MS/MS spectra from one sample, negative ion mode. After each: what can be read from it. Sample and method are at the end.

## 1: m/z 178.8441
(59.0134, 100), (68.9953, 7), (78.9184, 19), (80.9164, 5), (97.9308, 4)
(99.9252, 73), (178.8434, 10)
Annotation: Likely inorganic or metal-containing ion. Elutes at 136 s. CE 35.

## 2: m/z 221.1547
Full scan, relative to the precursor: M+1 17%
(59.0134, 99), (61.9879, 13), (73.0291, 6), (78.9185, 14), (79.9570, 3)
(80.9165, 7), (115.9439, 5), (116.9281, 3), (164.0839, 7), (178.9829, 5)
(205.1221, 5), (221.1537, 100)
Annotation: The ion is C14H21O2-. A better scan would help confirm this. Elutes at 135 s. CE 35.
Peak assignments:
- 59.0134 C2H3O2-
- 73.0291 C3H5O2-
- 205.1221 C13H17O2- loss of CH4
- 221.1537 precursor

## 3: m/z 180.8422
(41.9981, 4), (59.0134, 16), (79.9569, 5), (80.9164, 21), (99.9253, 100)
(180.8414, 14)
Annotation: Likely inorganic or metal-containing ion. Elutes at 136 s. CE 35.

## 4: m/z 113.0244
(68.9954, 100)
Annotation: Ion C5H5O3-, likely [M-H]- of C5H6O3; structure open. Some main peaks are unassigned, so the spectrum may be mixed. The spectrum may be mixed. Elutes at 134 s. CE 35.

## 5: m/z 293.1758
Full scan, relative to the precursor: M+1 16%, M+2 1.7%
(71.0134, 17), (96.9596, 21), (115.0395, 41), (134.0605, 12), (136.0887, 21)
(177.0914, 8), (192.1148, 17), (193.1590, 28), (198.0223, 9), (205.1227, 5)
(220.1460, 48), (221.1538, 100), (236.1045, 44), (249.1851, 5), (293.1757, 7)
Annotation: Likely CC(C)(C)C1=CC(O)(CCC(=O)O)C=C(C(C)(C)C)C1=O or a close isomer (C17H26O4, [M-H]-). Likely class: Prenol lipids. Elutes at 134 s. CE 35.
Peak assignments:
- 71.0134 C3H3O2-
- 115.0395 C5H7O3-
- 136.0887 C9H12O-•
- 177.0914 C11H13O2-
- 192.1148 C12H16O2-•
- 193.1590 C13H21O-
- 205.1227 C13H17O2- loss of C4H8O2
- 220.1460 C14H20O2-•
- 221.1538 C14H21O2- loss of C3H4O2
- 236.1045 C13H16O4-•
- 249.1851 C16H25O2- loss of CO2
- 293.1757 precursor
Chance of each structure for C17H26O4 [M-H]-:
- 47% CC(C)(C)C1=CC(O)(CCC(=O)O)C=C(C(C)(C)C)C1=O
- 53% other

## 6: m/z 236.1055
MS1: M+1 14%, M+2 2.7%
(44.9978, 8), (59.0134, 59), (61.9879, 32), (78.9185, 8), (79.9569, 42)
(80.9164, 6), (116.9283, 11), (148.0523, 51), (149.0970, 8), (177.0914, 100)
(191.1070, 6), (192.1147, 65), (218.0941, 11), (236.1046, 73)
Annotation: Precursor loses H2O to 218.0941, CO2 to 192.1147. Fragments with one fitting formula: 59.0134 C2H3O2-. Candidate ion formulas, none certain: C9H19NO4P- (77% of fragment height). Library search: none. Elutes at 133 s. CE 35.

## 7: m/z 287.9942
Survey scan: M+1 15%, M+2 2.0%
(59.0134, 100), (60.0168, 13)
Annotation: Fragments with one fitting formula: 59.0134 C2H3O2-. Candidate ion formulas, none certain: C8H8N3O5P2- (61% of fragment height). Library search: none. Elutes at 132 s. CE 35.

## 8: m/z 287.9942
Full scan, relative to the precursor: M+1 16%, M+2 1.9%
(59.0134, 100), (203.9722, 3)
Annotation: Fragments with one fitting formula: 59.0134 C2H3O2-. Candidate ion formulas, none certain: C8H8N3O5P2- (93% of fragment height). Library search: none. Elutes at 131 s. CE 35.

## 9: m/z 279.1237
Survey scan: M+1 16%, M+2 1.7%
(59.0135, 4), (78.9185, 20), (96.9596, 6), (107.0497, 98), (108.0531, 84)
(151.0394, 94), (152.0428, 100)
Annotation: Ion C15H19O5-, likely [M-H]- of C15H20O5; structure open. Some main peaks are unassigned, so the spectrum may be mixed. Elutes at 131 s. CE 35.

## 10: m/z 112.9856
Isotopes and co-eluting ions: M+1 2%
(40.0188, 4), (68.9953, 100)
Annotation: [M-H]- of C2HF3O2; a weak lead is Trifluoroacetic acid, O=C(O)C(F)(F)F or something close to it. Elutes at 133 s. CE 35.
Peak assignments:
- 68.9953 CF3- loss of CO2
Chance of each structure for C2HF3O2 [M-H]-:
- 49% Trifluoroacetic acid, O=C(O)C(F)(F)F
- 51% other

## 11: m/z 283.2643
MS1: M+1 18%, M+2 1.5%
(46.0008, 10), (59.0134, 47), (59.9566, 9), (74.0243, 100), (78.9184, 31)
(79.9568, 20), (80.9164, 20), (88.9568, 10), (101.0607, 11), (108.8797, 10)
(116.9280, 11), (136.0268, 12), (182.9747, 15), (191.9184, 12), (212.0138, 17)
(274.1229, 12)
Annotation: The ion is C18H35O2-. Some main peaks are unassigned, so the spectrum may be mixed. Elutes at 135 s. CE 35.

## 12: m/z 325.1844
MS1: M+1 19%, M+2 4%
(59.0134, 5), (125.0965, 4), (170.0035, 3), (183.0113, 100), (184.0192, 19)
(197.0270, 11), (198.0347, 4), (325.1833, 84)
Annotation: [M-H]- of C18H30O3S; a weak lead is 4-dodecan-6-ylbenzenesulfonic acid, CCCCCCC(CCCCC)c1ccc(S(=O)(=O)O)cc1 or something close to it. Likely class: Benzene and substituted derivatives. Elutes at 131 s. CE 35.
Peak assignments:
- 59.0134 C2H3O2-
- 183.0113 C8H7O3S-
- 184.0192 C8H8O3S-•
- 197.0270 C9H9O3S-
- 325.1833 precursor
Chance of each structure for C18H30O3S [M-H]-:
- 30% 4-dodecan-3-ylbenzenesulfonic acid, CCCCCCCCCC(CC)c1ccc(S(=O)(=O)O)cc1
- 9% 4-dodecan-2-ylbenzenesulfonic acid, CCCCCCCCCCC(C)c1ccc(S(=O)(=O)O)cc1
- 3% 4-dodecan-6-ylbenzenesulfonic acid, CCCCCCC(CCCCC)c1ccc(S(=O)(=O)O)cc1
- 3% 4-(4,6,8-trimethylnonan-3-yl)benzenesulfonic acid, CCC(c1ccc(S(=O)(=O)O)cc1)C(C)CC(C)CC(C)C
- 55% other

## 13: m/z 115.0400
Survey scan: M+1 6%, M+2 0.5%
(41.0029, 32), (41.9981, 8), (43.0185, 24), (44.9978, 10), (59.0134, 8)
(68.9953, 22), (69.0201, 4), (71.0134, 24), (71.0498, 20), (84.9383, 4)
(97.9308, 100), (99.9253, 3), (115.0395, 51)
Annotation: The ion is C5H7O3-. Elutes at 134 s. CE 35.

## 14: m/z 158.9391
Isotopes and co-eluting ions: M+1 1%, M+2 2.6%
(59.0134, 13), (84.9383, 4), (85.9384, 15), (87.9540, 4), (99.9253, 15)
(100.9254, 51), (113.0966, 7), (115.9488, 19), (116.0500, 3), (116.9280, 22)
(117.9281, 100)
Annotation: Likely inorganic or metal-containing ion. Elutes at 132 s. CE 35.

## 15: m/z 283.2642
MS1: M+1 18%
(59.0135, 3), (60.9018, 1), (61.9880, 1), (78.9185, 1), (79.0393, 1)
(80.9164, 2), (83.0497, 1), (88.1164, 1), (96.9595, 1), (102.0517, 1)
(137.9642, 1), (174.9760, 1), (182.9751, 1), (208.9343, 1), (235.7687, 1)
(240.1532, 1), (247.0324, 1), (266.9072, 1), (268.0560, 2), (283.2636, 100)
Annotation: The ion is C18H35O2-. Elutes at 134 s. CE 35.

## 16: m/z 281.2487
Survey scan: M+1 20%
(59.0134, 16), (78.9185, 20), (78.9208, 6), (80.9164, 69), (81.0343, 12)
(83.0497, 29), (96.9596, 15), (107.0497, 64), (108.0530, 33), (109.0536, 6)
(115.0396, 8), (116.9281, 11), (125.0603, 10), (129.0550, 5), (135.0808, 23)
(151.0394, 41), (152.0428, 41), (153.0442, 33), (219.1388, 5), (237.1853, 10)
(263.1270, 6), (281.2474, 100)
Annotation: The ion is C18H33O2-. A better scan would help confirm this. Some main peaks are unassigned, so the spectrum may be mixed. Elutes at 134 s. CE 35.

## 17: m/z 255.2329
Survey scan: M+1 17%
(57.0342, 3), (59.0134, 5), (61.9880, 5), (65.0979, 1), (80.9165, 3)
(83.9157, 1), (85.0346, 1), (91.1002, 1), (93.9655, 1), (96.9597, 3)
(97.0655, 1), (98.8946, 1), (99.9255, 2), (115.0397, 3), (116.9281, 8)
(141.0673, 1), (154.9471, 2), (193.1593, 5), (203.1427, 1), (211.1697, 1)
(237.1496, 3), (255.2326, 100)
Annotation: The ion is C16H31O2-. A better scan would help confirm this. Elutes at 130 s. CE 35.

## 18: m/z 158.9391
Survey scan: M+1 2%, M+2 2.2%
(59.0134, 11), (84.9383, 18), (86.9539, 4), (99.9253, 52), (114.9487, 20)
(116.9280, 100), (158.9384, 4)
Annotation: Likely inorganic or metal-containing ion. Elutes at 132 s. CE 35.

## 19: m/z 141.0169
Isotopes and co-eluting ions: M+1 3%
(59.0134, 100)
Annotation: Best ion formula, uncertain: C4H6NaO4-. This ion alone may not settle the call. Elutes at 131 s. CE 35.
Peak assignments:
- 59.0134 C2H3O2- loss of C2H3NaO2

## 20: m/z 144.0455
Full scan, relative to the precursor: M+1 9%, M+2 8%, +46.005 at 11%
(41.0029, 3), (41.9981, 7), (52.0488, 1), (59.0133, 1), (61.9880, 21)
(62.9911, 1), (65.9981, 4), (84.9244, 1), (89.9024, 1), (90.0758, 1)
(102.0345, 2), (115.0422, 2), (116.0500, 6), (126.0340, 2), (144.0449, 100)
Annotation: The ion is C9H6NO-. Elutes at 131 s. CE 35.

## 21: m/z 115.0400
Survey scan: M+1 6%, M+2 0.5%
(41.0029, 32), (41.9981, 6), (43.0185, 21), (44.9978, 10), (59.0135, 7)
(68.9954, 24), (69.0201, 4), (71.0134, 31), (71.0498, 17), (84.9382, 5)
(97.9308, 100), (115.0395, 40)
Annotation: The ion is C5H7O3-. Elutes at 130 s. CE 35.

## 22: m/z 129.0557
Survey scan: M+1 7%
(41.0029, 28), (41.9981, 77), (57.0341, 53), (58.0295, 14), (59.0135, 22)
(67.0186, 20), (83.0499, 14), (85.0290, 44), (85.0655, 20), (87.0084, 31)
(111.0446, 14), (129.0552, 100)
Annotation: The ion is C6H9O3-. Elutes at 135 s. CE 35.
Peak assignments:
- 41.0029 C2HO- loss of C4H8O2
- 57.0341 C3H5O- loss of C3H4O2
- 59.0135 C2H3O2- loss of C4H6O
- 67.0186 C4H3O- loss of C2H6O2
- 83.0499 C5H7O- loss of CH2O2
- 85.0290 C4H5O2- loss of C2H4O
- 85.0655 C5H9O- loss of CO2
- 87.0084 C3H3O3- loss of C3H6
- 111.0446 C6H7O2- loss of H2O
- 129.0552 precursor

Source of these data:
Sample origin: Homo sapiens
MS platform: Thermo Orbitrap Fusion Lumos Tribrid
Sample metadata: treatment: CD19 CAR T cell therapy; clinical group: leukemia, long-term responder to CD19 CAR T therapy; time: day 28 after CAR T infusion; material: bone marrow serum; method: HILIC negative; outcome: Long-term responders
Title: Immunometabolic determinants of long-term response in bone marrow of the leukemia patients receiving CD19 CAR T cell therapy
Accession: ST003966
